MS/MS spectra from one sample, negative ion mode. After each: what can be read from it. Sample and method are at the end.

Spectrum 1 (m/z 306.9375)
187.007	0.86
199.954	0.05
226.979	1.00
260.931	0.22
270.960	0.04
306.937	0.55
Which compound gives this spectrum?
Precursor loses CH2O2 to 260.931, SO3 to 226.979. Collision energy 15.

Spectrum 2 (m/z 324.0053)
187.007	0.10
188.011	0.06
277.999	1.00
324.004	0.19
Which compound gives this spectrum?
Precursor loses CH2O2 to 277.999. Formula candidates: C9H12NO8P2- (score 0.41, explains 82%). Collision energy 15.

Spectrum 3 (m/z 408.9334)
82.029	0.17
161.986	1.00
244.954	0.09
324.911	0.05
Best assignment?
Reads as inorganic or metal-containing ion. Confidence 0.80. Collision energy 30.

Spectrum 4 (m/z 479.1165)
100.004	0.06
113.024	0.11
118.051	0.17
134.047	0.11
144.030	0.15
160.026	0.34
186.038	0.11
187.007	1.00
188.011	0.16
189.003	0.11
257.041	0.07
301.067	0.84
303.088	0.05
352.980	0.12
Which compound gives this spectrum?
Small ions: 118.051 C4H8NO3-, 113.024 C5H5O3-, 100.004 C3H2NO3-. Formula candidates: C21H23N2O9S- (score 0.11, explains 93%). Collision energy 30.

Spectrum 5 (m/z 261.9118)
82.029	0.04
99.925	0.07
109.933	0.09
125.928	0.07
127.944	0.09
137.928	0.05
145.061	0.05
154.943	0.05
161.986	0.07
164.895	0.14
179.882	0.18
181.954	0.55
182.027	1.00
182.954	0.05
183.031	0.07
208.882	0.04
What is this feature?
Reads as inorganic or metal-containing ion. Confidence 0.80. Collision energy 30.

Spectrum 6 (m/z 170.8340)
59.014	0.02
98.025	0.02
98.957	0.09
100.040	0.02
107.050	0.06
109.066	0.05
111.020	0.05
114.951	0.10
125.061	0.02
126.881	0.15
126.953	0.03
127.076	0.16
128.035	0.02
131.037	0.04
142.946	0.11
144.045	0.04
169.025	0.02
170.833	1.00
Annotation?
Not annotated. Collision energy 20.

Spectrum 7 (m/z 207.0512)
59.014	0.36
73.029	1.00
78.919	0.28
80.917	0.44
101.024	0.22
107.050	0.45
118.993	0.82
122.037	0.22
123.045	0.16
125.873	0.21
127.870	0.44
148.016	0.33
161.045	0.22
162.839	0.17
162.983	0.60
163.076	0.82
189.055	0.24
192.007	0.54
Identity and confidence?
Best ion formula, uncertain: C7H11O7-. Much of the strong signal is not assigned to this ion. Collision energy 30.

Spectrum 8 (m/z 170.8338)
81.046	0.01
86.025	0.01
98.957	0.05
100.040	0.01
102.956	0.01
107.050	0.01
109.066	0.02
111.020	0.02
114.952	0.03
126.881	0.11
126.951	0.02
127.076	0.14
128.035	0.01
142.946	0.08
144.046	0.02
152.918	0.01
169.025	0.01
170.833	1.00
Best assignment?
Reads as inorganic or metal-containing ion. Confidence 0.80. Collision energy 15.

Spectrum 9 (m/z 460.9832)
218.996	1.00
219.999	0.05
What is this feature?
Formula candidates: C16H13O12S2- (score 0.24, explains 100%). Collision energy 30.

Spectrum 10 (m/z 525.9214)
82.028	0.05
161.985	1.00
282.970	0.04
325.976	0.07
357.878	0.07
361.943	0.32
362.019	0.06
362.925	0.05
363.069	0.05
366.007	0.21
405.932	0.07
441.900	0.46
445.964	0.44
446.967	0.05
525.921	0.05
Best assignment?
Reads as inorganic or metal-containing ion. Confidence 0.80. Collision energy 25.

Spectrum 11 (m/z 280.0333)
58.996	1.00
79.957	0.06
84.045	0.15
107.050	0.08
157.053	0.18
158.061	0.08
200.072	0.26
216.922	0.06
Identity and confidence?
Small ions: 84.045 C4H6NO-. Collision energy 40.

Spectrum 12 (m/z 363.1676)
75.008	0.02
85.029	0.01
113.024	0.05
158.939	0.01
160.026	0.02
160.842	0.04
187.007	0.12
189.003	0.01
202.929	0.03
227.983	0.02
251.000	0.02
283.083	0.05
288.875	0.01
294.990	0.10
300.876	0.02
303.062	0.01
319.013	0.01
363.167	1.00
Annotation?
Best ion formula, uncertain: C16H27O9-. Collision energy 20.

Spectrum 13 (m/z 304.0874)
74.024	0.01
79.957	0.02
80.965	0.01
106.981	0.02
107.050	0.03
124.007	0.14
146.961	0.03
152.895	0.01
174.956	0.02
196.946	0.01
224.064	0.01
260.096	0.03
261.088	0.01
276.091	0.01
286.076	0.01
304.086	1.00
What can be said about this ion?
Precursor loses CO2 to 260.096. Small ions: 74.024 C2H4NO2-. Formula candidates: C12H18NO6S- (score 0.22, explains 66%). Collision energy 30.

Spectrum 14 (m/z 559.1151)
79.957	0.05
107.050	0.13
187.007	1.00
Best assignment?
Formula candidates: C23H27O14S- (score 0.48, explains 100%). Collision energy 40.

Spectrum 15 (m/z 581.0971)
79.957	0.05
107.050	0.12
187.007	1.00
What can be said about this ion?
Formula candidates: C25H25O14S- (score 0.39, explains 94%). Collision energy 40.

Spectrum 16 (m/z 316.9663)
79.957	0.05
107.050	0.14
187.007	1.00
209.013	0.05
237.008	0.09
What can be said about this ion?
Formula candidates: C8H5N4O6S2- (score 0.19, explains 94%). Collision energy 30.

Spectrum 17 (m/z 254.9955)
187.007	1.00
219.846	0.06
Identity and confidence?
Formula candidates: C10H7O6S- (score 0.42, explains 85%). Collision energy 20.

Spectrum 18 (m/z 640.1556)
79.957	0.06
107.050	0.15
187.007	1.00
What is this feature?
Formula candidates: C24H34NO17S- (score 0.40, explains 100%). Collision energy 40.

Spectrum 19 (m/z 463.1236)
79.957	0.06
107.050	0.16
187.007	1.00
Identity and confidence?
Formula candidates: C26H23O6S- (score 0.21, explains 94%); C18H27N2O8S2- (score 0.08, explains 100%). Collision energy 40.

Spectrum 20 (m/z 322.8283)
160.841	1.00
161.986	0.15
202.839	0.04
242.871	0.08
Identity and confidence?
Reads as inorganic or metal-containing ion. Confidence 0.80. Collision energy 25.

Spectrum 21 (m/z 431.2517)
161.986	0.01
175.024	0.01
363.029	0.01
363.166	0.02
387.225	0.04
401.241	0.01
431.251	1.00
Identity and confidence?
C19H35N4O7-; most likely C19H36N4O7 as [M-H]-. No structure assigned. A better scan would help confirm this. Confidence 0.92. Collision energy 10.
Annotated peaks: m/z 175.024 C6H7O6- | m/z 387.225 C17H31N4O6- | m/z 401.241 C18H33N4O6- | m/z 431.251 C19H35N4O7- (precursor)

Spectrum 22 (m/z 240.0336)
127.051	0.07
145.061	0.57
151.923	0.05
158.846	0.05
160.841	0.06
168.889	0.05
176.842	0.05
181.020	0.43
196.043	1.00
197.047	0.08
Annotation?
Best ion formula, uncertain: C10H10NO4S-. Confidence 0.63. Collision energy 20.
Annotated peaks: m/z 181.020 C8H7NO2S-• | m/z 196.043 C9H10NO2S-

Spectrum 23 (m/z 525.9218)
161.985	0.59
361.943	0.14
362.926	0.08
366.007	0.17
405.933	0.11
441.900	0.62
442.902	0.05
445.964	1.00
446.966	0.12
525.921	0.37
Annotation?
Reads as inorganic or metal-containing ion. Confidence 0.80. Collision energy 20.

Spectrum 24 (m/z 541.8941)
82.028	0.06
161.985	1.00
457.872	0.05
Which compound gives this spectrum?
Reads as inorganic or metal-containing ion. Confidence 0.80. Collision energy 25.

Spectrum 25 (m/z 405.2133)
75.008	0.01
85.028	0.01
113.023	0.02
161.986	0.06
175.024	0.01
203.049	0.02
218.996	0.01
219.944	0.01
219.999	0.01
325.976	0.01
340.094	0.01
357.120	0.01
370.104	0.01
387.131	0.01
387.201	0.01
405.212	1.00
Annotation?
Best ion formula, uncertain: C19H33O9-. Collision energy 20.

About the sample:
Organism listed for the study: Homo sapiens
Data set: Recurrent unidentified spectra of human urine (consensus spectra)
